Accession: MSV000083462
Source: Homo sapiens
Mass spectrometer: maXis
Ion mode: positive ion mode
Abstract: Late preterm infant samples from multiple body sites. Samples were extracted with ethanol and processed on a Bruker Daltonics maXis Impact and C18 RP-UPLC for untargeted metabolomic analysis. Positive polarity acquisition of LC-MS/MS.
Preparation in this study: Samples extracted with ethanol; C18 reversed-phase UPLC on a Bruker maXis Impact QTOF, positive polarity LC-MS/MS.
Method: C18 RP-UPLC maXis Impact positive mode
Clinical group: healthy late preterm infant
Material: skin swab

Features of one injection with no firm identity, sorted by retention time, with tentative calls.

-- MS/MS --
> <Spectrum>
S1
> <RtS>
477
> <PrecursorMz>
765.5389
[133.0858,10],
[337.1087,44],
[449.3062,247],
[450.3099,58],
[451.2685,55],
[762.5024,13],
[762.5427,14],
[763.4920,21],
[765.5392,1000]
Best ion formula, uncertain: C42H79NaO8P+. Another ion of the same compound would help confirm this. Estimated probability 0.75.

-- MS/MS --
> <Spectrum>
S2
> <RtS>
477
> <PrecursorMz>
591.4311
[393.3553,19],
[394.3545,10],
[411.3662,1000] = C29H47O+,
[412.3690,309],
[413.3738,39],
[429.3753,35],
[430.3773,13],
[589.4327,496]
Likely formula C35H58O7 ([M+H]+, ion C35H59O7+). A better scan would help confirm this. Estimated probability 0.82.
Candidates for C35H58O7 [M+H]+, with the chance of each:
  CCC(CCC(C)C1CCC2C3C(=O)C=C4CC(OC5OC(CO)C(O)C(O)C5O)CCC4(C)C3CCC12C)C(C)C, p=0.38
  something else, p=0.62

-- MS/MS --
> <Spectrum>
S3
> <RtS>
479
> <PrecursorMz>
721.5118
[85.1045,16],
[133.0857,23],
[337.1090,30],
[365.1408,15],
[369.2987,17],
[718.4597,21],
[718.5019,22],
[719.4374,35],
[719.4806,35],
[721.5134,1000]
Best ion formula, uncertain: C36H74NaO12+. Another ion of the same compound would help confirm this.

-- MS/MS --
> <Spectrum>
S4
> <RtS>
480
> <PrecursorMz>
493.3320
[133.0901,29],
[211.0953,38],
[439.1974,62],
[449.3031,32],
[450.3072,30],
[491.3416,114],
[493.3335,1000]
Best ion formula, uncertain: C30H46NaO4+. Another ion of the same compound would help confirm this.

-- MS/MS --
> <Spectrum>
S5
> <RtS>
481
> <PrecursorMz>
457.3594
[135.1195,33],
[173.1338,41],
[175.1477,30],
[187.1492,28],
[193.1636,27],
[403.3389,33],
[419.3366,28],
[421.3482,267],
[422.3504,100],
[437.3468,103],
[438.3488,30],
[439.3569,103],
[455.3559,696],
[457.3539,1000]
Best ion formula, uncertain: C30H47O3+. The selected precursor is its M+2 isotope peak. Estimated probability 0.81.

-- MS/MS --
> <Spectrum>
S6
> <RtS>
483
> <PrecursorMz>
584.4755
[85.1029,398] = C6H13+,
[89.0599,645] = C4H9O2+,
[133.0874,1000] = C6H13O3+,
[177.1147,788],
[267.1537,333],
[567.4529,441] = C30H63O9+ (NH3 lost),
[581.3763,372],
[582.3618,363]
Best ion formula, uncertain: C30H66NO9+. A better scan would help confirm this. Estimated probability 0.70.

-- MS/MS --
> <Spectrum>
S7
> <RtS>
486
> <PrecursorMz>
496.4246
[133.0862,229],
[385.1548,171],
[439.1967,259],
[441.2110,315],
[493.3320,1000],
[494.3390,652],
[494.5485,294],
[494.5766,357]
Best ion formula, uncertain: C26H58NO7+. A better scan would help confirm this. Some main peaks are unassigned, so the spectrum may be mixed.

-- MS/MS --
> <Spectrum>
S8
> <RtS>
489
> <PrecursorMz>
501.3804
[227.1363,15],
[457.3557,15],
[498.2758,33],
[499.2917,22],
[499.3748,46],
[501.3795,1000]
Best ion formula, uncertain: C26H54NaO7+. Another ion of the same compound would help confirm this.

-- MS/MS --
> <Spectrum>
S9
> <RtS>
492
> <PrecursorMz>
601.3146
[179.0698,92],
[259.0367,117],
[315.0994,323],
[316.1021,40],
[443.1838,39] = C19H33NaO8P+,
[471.1783,94] = C20H33NaO9P+,
[499.2450,106],
[500.2509,30],
[501.2624,48],
[527.2416,140] = C24H41NaO9P+ (C4H10O lost),
[528.2451,39],
[545.2529,152] = C24H43NaO10P+ (C4H8 lost),
[546.2550,41],
[601.3148,1000] = precursor
Likely formula C28H51O10P ([M+Na]+, ion C28H51NaO10P+). A better scan would help confirm this. Estimated probability 0.74.

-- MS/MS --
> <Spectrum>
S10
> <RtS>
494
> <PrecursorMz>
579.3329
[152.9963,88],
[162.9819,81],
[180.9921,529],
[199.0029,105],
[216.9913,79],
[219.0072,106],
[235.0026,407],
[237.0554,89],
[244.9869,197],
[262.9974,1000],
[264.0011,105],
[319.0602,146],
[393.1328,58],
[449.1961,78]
Best ion formula, uncertain: C28H52O10P+. A better scan would help confirm this.

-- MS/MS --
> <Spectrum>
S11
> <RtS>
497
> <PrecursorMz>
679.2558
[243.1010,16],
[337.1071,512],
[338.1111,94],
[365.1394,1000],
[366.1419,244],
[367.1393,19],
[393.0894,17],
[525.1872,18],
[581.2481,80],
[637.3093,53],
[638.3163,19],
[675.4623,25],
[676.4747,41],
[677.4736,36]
Candidate ion formulas, none certain: C33H43O15+, score 0.19; C31H44NaO15+, score 0.09.

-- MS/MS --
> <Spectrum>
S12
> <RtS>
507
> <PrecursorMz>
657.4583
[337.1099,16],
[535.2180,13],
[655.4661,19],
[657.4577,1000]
The ion is C34H66NaO10+. A better scan would help confirm this.

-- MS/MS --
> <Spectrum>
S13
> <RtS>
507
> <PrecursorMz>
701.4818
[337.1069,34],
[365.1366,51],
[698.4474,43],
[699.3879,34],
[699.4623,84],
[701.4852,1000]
Best ion formula, uncertain: C36H70NaO11+. A better scan would help confirm this.

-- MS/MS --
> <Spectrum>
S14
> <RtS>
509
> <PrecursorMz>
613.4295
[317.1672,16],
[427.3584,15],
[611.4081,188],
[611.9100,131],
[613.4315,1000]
The ion is C32H62NaO9+. Another ion of the same compound would help confirm this.

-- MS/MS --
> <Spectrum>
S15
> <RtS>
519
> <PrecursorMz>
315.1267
[95.0518,23],
[105.0350,327] = C7H5O+,
[106.0397,49],
[115.9649,26],
[149.0608,1000] = C9H9O2+,
[150.0648,108]
Likely Diethylene glycol dibenzoate, O=C(OCCOCCOC(=O)c1ccccc1)c1ccccc1 or a close isomer (C18H18O5, [M+H]+). Estimated probability 0.89.
Candidates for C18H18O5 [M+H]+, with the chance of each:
  Diethylene glycol dibenzoate, O=C(OCCOCCOC(=O)c1ccccc1)c1ccccc1, p=0.45
  something else, p=0.55

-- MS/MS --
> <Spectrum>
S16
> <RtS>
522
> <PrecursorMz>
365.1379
[105.0349,42] = C7H5O+,
[119.0884,49],
[133.1040,46],
[145.1012,135] = C11H13+,
[159.1207,48],
[243.0983,52] = C13H16NaO3+,
[365.1385,1000] = precursor
Best ion formula, uncertain: C20H22NaO5+. A better scan would help confirm this. Estimated probability 0.82.

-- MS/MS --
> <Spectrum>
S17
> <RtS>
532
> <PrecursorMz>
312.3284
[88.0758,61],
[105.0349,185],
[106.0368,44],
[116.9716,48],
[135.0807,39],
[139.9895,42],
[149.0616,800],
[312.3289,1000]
The ion is C20H42NO+. A better scan would help confirm this.

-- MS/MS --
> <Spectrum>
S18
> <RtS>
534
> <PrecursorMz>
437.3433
[109.1001,52] = C8H13+,
[121.0983,51],
[123.1158,52] = C9H15+,
[135.1186,73] = C10H15+,
[137.1335,80] = C10H17+,
[149.0991,65],
[163.1520,58],
[177.1673,51],
[191.1821,63] = C14H23+,
[233.1915,82] = C16H25O+,
[235.1704,70] = C15H23O2+,
[287.2408,89] = C20H31O+,
[423.3652,58],
[437.3438,1000] = precursor
Best ion formula, uncertain: C30H45O2+. Estimated probability 0.90.

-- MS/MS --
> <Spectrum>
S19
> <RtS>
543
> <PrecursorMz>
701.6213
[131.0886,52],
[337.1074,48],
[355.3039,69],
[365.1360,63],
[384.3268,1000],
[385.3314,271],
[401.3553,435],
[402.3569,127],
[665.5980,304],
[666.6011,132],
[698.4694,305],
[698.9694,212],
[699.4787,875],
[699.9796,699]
Best ion formula, uncertain: C44H81N2O4+.

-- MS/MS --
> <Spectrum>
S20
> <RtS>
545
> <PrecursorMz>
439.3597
[109.1008,56] = C8H13+,
[123.1194,45],
[137.0962,42] = C9H13O+,
[147.1183,53] = C11H15+,
[149.0977,50] = C10H13O+,
[163.1514,51],
[175.1524,62],
[191.1806,61] = C14H23+,
[207.1692,52],
[233.1926,45] = C16H25O+,
[287.2402,65] = C20H31O+,
[405.3560,43],
[421.3452,57] = C30H45O+ (H2O lost),
[439.3584,1000] = precursor
Best ion formula, uncertain: C30H47O2+. Estimated probability 0.77.

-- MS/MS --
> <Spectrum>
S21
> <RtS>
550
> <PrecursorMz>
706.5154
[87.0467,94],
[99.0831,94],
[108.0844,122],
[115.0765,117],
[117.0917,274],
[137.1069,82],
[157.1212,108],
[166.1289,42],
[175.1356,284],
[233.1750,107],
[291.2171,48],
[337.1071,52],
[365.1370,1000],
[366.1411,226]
Best ion formula, uncertain: C41H73NO6P+. Another ion of the same compound would help confirm this.

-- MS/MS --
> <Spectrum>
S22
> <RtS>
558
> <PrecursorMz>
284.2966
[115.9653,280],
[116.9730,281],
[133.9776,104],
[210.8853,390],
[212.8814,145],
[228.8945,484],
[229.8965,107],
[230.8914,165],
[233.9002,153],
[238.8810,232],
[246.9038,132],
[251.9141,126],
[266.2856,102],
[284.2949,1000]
The ion is C18H38NO+. A better scan would help confirm this. Some main peaks are unassigned, so the spectrum may be mixed.

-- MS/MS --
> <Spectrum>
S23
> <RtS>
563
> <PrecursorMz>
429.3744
[95.0875,104] = C7H11+,
[107.0867,57] = C8H11+,
[119.0878,49],
[147.1161,53] = C11H15+,
[157.1035,84],
[159.1198,80],
[161.0988,50],
[175.1109,138] = C12H15O+,
[177.1283,54] = C12H17O+,
[331.3115,74],
[393.3492,93] = C29H45+ (2 H2O lost),
[411.3666,240] = C29H47O+ (H2O lost),
[412.3734,58],
[429.3748,1000] = precursor
Likely formula C29H48O2 ([M+H]+, ion C29H49O2+). Estimated probability 0.84.
Candidates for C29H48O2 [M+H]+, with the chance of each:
  CCC(CCC(C)C1CCC2C3C(=O)C=C4CC(O)CCC4(C)C3CCC12C)C(C)C, p=0.23
  6alpha-hydroxystigmast-4-en-3-one, CCC(CCC(C)C1CCC2C3CC(O)C4=CC(=O)CCC4(C)C3CCC12C)C(C)C, p=0.10
  CCC(CCC(C)C1CCC2C3C(C=O)=C4CC(O)CCC4(C)C3CCC12C)C(C)C, p=0.05
  something else, p=0.62

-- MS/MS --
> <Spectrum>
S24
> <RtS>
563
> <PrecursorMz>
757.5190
[117.0920,14] = C6H13O2+,
[184.0748,14],
[186.1263,8],
[389.2555,12],
[445.2325,7],
[447.2902,8],
[505.3360,13],
[563.3774,11],
[621.4105,9],
[679.4802,8] = C36H69N2NaO6P+ (C6H6 lost),
[680.4575,7],
[737.5063,9],
[755.4644,13],
[757.5190,1000] = precursor
Best ion formula, uncertain: C42H75N2NaO6P+. Another ion of the same compound would help confirm this. Estimated probability 0.81.

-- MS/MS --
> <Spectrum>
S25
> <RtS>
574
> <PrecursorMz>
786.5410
[115.0817,9],
[117.0946,14],
[157.1044,12],
[184.0747,33],
[186.1294,9] = C13H16N+,
[331.2100,10],
[337.1014,13],
[389.2566,10],
[447.2966,9],
[505.3396,20],
[563.3776,17],
[621.4182,10],
[679.4650,11],
[786.5410,1000] = precursor
Best ion formula, uncertain: C44H78NNaO7P+. Another ion of the same compound would help confirm this. Estimated probability 0.77.

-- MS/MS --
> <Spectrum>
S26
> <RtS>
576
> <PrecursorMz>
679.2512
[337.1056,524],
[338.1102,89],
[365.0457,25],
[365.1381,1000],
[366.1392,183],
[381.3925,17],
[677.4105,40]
Candidate ion formulas, none certain: C40H39O10+, score 0.11.

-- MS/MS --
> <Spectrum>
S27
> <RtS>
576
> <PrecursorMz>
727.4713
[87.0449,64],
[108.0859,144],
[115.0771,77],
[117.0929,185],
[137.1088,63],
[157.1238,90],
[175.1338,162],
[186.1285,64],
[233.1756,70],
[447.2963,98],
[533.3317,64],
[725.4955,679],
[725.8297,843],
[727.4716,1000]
Small ions: 137.1088 C8H13N2+, 117.0929 C6H13O2+, 87.0449 C4H7O2+.

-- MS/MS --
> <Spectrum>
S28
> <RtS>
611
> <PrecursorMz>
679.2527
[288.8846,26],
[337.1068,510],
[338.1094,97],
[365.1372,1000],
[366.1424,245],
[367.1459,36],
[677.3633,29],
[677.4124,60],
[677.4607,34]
Candidate ion formulas, none certain: C40H39O10+, score 0.23.

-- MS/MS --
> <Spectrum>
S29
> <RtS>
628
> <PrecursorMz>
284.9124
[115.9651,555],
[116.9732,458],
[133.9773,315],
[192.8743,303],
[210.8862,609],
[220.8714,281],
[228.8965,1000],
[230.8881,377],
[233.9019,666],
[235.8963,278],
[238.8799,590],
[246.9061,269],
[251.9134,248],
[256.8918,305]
Likely inorganic or metal-containing ion. Estimated probability 0.80.
